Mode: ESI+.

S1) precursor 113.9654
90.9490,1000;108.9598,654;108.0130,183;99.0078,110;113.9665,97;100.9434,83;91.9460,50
Probably not a sample metabolite as such: iron adduct ion, FeC2H4NO+. A better scan would help confirm this. (p = 0.94). Retention time: 5.6 min.

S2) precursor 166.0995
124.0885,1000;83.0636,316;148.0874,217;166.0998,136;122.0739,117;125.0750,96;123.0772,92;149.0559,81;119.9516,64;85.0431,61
Likely formula C8H11N3O ([M+H]+, ion C8H12N3O+). A better scan would help confirm this. (p = 0.85). Retention time: 5.6 min.
Annotated peaks: 124.0885 C6H10N3+ (loss of C2H2O) | 148.0874 C8H10N3+ (loss of H2O) | 166.0998 precursor

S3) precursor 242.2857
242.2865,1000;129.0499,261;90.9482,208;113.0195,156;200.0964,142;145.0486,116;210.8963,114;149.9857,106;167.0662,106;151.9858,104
Tentative composition C16H36N+. A better scan would help confirm this. Some main peaks are unassigned, so the spectrum may be mixed. Retention time: 5.7 min.

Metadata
Mass spectrometer: maXis
Study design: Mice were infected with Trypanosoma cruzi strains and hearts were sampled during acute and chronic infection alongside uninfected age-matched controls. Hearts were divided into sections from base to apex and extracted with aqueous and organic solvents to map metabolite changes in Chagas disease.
Run details: run type: pooled QC
Data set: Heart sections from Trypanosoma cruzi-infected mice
